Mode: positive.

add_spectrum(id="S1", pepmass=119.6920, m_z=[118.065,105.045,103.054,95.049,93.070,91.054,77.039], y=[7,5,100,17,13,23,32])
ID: Unassigned. Retention 115 s.

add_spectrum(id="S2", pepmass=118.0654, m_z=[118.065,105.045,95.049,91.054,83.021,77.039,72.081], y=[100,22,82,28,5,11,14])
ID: Ion formula probably C8H8N+. Another ion of the same compound would help confirm this. Retention 116 s.

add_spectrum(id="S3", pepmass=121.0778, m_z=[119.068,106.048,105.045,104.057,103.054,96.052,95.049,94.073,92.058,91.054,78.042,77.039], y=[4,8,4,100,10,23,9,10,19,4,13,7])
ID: Fragments with one fitting formula: 77.039 C6H5+. Retention 116 s.

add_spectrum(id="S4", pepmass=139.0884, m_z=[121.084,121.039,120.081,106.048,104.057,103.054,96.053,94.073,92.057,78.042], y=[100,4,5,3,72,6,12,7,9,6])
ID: Not annotated. Retention 117 s.

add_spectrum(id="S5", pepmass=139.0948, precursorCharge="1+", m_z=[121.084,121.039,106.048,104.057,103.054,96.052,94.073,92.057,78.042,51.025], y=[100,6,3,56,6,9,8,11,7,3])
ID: Ion formula C8H12NO+; adduct and structure open. What was isolated is the M+1 isotope of that ion. Retention 118 s.

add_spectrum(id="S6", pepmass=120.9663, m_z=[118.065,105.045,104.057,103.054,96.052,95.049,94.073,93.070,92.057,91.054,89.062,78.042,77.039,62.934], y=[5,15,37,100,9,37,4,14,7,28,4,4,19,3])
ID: Unknown. Retention 125 s.

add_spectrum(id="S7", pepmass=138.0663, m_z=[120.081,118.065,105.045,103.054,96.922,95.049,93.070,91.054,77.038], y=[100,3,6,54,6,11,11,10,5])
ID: Ion formula probably C6H8N3O+. Some main peaks are unassigned, so the spectrum may be mixed. Retention 149 s.

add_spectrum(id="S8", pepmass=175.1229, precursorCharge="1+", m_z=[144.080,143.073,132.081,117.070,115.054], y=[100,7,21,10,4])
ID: [M+H]+ of C11H14N2; best candidate, uncertain: N-Methyltryptamine, CNCCc1c[nH]c2ccccc12. Likely class: Indoles and derivatives. Confidence 0.67. Retention 158 s.
Peaks:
144.080 = C10H10N+ (CH5N lost)
132.081 = C9H10N+ (C2H5N lost)
117.070 = C9H9+ (C2H6N2 lost)
115.054 = C9H7+ (C2H8N2 lost)
Possible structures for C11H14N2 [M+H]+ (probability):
N-Methyltryptamine, CNCCc1c[nH]c2ccccc12: 0.67
something else: 0.33

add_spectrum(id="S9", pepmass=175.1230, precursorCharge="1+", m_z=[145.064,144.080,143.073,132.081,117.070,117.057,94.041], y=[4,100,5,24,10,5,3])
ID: [M+H]+ of C11H14N2; best candidate, uncertain: N-Methyltryptamine, CNCCc1c[nH]c2ccccc12. Likely class: Indoles and derivatives. Confidence 0.67. Retention 184 s.
Peaks:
144.080 = C10H10N+ (CH5N lost)
132.081 = C9H10N+ (C2H5N lost)
117.070 = C9H9+ (C2H6N2 lost)
Possible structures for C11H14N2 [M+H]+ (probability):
N-Methyltryptamine, CNCCc1c[nH]c2ccccc12: 0.67
something else: 0.33

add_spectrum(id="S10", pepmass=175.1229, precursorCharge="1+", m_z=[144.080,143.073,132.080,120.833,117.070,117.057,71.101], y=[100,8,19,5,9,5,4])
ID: [M+H]+ of C11H14N2; best candidate, uncertain: N-Methyltryptamine, CNCCc1c[nH]c2ccccc12. Likely class: Indoles and derivatives. Confidence 0.67. Retention 231 s.
Peaks:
144.080 = C10H10N+ (CH5N lost)
132.080 = C9H10N+ (C2H5N lost)
117.070 = C9H9+ (C2H6N2 lost)
Possible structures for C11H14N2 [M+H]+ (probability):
N-Methyltryptamine, CNCCc1c[nH]c2ccccc12: 0.67
something else: 0.33

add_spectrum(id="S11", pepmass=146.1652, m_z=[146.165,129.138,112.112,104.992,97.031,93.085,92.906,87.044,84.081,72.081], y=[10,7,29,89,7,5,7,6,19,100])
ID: [M+H]+ of C7H19N3: spermidine, NCCCCNCCCN. Some main peaks are unassigned, so the spectrum may be mixed. Retention 376 s.

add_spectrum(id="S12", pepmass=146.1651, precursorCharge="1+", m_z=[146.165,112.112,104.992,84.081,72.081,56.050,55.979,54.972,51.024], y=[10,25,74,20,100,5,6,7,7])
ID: [M+H]+ of C7H19N3: spermidine, NCCCCNCCCN. Some main peaks are unassigned, so the spectrum may be mixed. Retention 433 s.

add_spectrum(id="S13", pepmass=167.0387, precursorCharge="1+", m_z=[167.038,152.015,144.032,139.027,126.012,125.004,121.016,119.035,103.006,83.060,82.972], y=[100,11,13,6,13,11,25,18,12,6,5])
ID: Ion formula C6H7N4S+; adduct and structure open. Retention 555 s.

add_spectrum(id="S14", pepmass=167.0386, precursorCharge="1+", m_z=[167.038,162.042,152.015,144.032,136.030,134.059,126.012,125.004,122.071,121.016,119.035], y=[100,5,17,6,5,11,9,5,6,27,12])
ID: Ion formula C6H7N4S+; adduct and structure open. Likely class: Imidazopyrimidines. Confidence 1.00. Retention 592 s.
Peaks:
167.038 = precursor
152.015 = C5H4N4S+•
134.059 = C6H6N4+•
126.012 = C4H4N3S+ (C2H3N lost)
125.004 = C4H3N3S+•
119.035 = C5H3N4+ (CH4S lost)

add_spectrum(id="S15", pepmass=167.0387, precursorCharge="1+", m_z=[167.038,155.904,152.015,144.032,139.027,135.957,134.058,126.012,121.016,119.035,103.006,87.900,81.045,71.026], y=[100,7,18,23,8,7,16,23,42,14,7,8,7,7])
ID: Ion formula C6H7N4S+; adduct and structure open. Retention 649 s.

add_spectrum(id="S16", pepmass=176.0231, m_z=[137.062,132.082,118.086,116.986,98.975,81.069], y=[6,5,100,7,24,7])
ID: No annotation. Retention 837 s.

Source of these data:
MS platform: Thermo Fusion
Material: metabolite standards
Method: positive ion mode
Run type: standard
Data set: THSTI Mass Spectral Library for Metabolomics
